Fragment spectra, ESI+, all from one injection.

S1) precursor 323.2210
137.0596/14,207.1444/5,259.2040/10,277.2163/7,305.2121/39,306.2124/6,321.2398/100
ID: Best ion formula, uncertain: C19H31O4+. Much of the strong signal is not assigned to this ion. Eluted at 5.7 min.

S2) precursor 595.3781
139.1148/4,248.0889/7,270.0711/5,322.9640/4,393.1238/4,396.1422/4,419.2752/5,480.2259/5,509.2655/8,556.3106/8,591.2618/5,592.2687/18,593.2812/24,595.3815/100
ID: Best ion formula, uncertain: C31H56NaO9+. Another ion of the same compound would help confirm this. Eluted at 6.2 min.

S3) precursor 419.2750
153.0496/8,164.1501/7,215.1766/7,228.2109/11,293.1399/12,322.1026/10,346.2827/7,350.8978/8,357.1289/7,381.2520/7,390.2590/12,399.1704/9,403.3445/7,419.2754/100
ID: Best ion formula, uncertain: C23H40NaO5+. Another ion of the same compound would help confirm this. Eluted at 6.3 min.

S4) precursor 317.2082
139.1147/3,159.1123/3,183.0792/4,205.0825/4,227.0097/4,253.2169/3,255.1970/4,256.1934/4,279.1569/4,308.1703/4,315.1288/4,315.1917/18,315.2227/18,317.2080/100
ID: Best ion formula, uncertain: C18H30NaO3+. Another ion of the same compound would help confirm this. Eluted at 5.6 min.

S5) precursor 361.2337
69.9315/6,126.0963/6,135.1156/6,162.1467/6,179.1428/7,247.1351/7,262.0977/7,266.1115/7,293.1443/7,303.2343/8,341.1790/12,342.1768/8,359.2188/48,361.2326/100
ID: Best ion formula, uncertain: C20H34NaO4+. Another ion of the same compound would help confirm this. Eluted at 5.5 min.

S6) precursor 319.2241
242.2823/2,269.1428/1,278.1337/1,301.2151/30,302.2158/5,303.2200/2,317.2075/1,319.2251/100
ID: Best ion formula, uncertain: C20H31O3+. This scan alone may not settle the call. (p = 0.65). Eluted at 5.2 min.
Peak assignments: 301.2151 C20H29O2+; 319.2251 C20H31O3+ (precursor)

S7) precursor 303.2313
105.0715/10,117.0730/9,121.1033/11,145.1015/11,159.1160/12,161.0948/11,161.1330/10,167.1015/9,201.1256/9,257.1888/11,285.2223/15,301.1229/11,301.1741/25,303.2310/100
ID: Ion formula C20H31O2+; adduct and structure open. (p = 1.00). Eluted at 5.5 min.
Peak assignments: 105.0715 C8H9+; 145.1015 C11H13+; 159.1160 C12H15+; 161.0948 C11H13O+; 161.1330 C12H17+; 201.1256 C14H17O+; 257.1888 C18H25O+; 285.2223 C20H29O+; 303.2310 C20H31O2+ (precursor)

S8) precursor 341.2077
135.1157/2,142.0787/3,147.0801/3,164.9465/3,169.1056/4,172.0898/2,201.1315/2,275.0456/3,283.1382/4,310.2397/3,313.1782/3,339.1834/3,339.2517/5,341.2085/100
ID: Best ion formula, uncertain: C20H30NaO3+. Another ion of the same compound would help confirm this. Eluted at 5.9 min.

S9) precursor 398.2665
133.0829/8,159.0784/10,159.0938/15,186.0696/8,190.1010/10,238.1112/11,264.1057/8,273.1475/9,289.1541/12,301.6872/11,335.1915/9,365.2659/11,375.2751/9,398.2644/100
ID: Best ion formula, uncertain: C23H37NNaO3+. Another ion of the same compound would help confirm this. Eluted at 5.0 min.

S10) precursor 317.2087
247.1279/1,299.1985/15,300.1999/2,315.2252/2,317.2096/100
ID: Best ion formula, uncertain: C20H29O3+. This scan alone may not settle the call. (p = 0.63). Eluted at 4.5 min.
Peak assignments: 299.1985 C20H27O2+; 317.2096 C20H29O3+ (precursor)

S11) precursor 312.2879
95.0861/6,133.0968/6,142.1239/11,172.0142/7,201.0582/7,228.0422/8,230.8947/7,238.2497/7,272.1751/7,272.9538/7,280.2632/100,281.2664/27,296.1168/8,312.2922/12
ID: Best ion formula, uncertain: C19H38NO2+. (p = 0.57). Eluted at 6.3 min.
Peak assignments: 95.0861 C7H11+; 142.1239 C8H16NO+; 280.2632 C18H34NO+; 312.2922 C19H38NO2+ (precursor)

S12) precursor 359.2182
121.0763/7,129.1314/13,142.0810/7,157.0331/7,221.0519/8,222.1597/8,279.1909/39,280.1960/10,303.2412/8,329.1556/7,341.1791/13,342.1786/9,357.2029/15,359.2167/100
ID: Best ion formula, uncertain: C20H32NaO4+. This scan alone may not settle the call. Eluted at 5.5 min.

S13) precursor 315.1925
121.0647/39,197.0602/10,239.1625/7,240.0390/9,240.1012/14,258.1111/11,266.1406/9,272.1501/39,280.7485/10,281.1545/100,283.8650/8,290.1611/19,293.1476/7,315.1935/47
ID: Best ion formula, uncertain: C18H28NaO3+. Another ion of the same compound would help confirm this. Much of the strong signal is not assigned to this ion. Eluted at 5.0 min.

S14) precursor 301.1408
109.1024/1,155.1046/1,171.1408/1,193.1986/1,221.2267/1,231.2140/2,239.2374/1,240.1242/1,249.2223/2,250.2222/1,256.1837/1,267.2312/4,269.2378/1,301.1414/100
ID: Best ion formula, uncertain: C16H22NaO4+. Another ion of the same compound would help confirm this. Eluted at 6.1 min.

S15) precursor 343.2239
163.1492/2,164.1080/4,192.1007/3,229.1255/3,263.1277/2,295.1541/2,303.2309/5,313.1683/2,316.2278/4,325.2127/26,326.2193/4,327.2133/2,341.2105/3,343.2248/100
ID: Best ion formula, uncertain: C22H31O3+. This scan alone may not settle the call. (p = 0.68). Eluted at 5.5 min.
Peak assignments: 163.1492 C12H19+; 325.2127 C22H29O2+; 343.2248 C22H31O3+ (precursor)
Chance of each structure for C22H30O3 [M+H]+: megestrol, CC(=O)C1(O)CCC2C3C=C(C)C4=CC(=O)CCC4(C)C3CCC21C: 0.14; not listed: 0.86

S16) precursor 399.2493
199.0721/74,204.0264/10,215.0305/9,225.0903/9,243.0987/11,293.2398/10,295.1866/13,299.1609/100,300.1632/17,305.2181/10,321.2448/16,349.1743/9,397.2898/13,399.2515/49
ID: Likely formula C18H39O7P ([M+H]+, ion C18H40O7P+). Class: Organic phosphoric acids and derivatives. (p = 0.87). Eluted at 5.6 min.
Peak assignments: 199.0721 C6H16O5P+; 215.0305 C5H12O7P+; 225.0903 C8H18O5P+; 243.0987 C8H20O6P+; 299.1609 C12H28O6P+; 399.2515 C18H40O7P+ (precursor)
Chance of each structure for C18H39O7P [M+H]+: Tri(butoxyethyl)phosphate, CCCCOC(C)OP(=O)(OC(C)OCCCC)OC(C)OCCCC: 0.44; tris[1-(2-methylpropoxy)ethyl] phosphate, CC(C)COC(C)OP(=O)(OC(C)OCC(C)C)OC(C)OCC(C)C: 0.09; not listed: 0.47

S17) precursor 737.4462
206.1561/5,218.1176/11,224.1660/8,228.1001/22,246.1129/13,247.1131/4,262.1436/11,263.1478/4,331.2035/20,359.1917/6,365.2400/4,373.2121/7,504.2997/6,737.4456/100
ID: Likely formula C41H60N4O8 ([M+H]+, ion C41H61N4O8+). Class: Peptidomimetics. Another ion of the same compound would help confirm this. (p = 0.88). Eluted at 6.4 min.
Peak assignments: 206.1561 C13H20NO+; 218.1176 C13H16NO2+; 224.1660 C13H22NO2+; 246.1129 C14H16NO3+; 247.1131 C18H15O+; 262.1436 C15H20NO3+; 359.1917 C15H27N4O6+; 504.2997 C28H42NO7+; 737.4456 C41H61N4O8+ (precursor)

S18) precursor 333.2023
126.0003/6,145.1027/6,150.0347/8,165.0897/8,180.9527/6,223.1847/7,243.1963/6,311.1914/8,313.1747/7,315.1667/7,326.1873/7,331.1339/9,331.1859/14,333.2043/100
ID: Best ion formula, uncertain: C18H30NaO4+. Another ion of the same compound would help confirm this. Eluted at 4.6 min.

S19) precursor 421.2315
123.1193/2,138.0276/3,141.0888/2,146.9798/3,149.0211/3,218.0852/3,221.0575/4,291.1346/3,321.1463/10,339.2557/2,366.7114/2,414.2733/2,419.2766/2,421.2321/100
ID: [M+Na]+ of C18H39O7P; best candidate, uncertain: Tri(butoxyethyl)phosphate, CCCCOCCOP(=O)(OCCOCCCC)OCCOCCCC. Eluted at 5.6 min.

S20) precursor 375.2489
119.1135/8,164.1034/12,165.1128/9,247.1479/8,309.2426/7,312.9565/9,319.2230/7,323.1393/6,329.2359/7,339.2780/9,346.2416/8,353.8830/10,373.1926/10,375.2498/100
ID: Best ion formula, uncertain: C21H36NaO4+. Another ion of the same compound would help confirm this. Eluted at 6.3 min.

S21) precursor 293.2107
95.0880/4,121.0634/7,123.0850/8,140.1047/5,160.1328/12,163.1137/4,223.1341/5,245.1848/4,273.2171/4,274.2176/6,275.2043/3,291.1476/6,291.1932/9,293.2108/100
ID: Best ion formula, uncertain: C18H29O3+. Another ion of the same compound would help confirm this. Eluted at 4.7 min.

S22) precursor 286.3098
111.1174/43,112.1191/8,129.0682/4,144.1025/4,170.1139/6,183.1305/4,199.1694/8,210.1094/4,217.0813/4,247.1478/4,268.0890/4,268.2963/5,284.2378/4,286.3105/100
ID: Best ion formula, uncertain: C18H40NO+. This scan alone may not settle the call. (p = 0.71). Eluted at 6.8 min.
Peak assignments: 111.1174 C8H15+; 286.3105 C18H40NO+ (precursor)

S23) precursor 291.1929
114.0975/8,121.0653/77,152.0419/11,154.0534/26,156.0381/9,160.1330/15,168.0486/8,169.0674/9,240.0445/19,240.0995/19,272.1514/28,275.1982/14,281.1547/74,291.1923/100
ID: Best ion formula, uncertain: C18H27O3+. This scan alone may not settle the call. Eluted at 4.9 min.

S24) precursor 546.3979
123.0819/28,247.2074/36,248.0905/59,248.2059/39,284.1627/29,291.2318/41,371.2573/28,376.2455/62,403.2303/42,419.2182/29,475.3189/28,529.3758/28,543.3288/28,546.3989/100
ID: Best ion formula, uncertain: C29H56NO8+. This scan alone may not settle the call. (p = 0.80). Eluted at 6.3 min.
Peak assignments: 123.0819 C8H11O+; 247.2074 C17H27O+; 248.0905 C13H14NO4+; 284.1627 C18H22NO2+; 291.2318 C19H31O2+; 403.2303 C20H35O8+; 529.3758 C29H53O8+; 546.3989 C29H56NO8+ (precursor)

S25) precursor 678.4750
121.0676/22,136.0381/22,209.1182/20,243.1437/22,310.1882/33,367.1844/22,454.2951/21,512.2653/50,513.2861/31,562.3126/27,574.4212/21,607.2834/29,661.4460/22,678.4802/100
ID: Best ion formula, uncertain: C35H68NO11+. This scan alone may not settle the call. Eluted at 6.2 min.

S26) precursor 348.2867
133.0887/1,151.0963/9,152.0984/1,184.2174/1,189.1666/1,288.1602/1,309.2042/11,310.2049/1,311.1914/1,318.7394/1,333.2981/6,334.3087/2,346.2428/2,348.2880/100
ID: Best ion formula, uncertain: C22H38NO2+. This scan alone may not settle the call. Eluted at 6.9 min.

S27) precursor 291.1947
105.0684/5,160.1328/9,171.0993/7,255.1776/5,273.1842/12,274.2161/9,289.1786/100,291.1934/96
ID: Best ion formula, uncertain: C18H27O3+. This scan alone may not settle the call. Eluted at 4.1 min.

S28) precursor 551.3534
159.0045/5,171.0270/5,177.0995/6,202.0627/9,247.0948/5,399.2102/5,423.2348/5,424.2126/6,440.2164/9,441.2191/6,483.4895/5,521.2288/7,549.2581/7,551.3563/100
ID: Best ion formula, uncertain: C29H52NaO8+. Another ion of the same compound would help confirm this. Eluted at 6.3 min.

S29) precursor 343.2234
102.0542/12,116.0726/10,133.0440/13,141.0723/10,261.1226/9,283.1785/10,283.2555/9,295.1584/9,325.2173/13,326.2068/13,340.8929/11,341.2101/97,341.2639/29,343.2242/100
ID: Best ion formula, uncertain: C20H32NaO3+. This scan alone may not settle the call. Eluted at 5.8 min.

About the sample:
Organism or sample type: Cyanobacteria
Mass spectrometer: maXis
Preparation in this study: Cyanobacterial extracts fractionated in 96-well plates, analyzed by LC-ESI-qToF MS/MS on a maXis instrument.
Method: LC-ESI-qToF MS/MS, maXis
Dataset: Cyanobacteria
